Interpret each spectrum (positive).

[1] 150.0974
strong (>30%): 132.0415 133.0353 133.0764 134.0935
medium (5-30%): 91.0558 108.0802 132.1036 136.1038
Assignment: No formula scored well. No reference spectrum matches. RT = 583 s

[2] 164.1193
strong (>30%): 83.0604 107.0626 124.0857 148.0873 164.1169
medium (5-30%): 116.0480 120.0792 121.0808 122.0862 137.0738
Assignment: Best ion formula, uncertain: C9H14N3+. A better scan would help confirm this. RT = 594 s

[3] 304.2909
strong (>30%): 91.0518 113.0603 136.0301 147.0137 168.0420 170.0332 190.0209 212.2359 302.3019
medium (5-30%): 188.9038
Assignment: No formula scored well. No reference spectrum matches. RT = 609 s

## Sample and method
Source: Homo sapiens
MS platform: maXis
Study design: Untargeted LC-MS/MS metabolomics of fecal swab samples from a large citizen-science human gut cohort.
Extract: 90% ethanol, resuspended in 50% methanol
Clinical group: unhealthy (not otherwise specified)
Material: feces
Study: AmericanGut3K dataset
Accession: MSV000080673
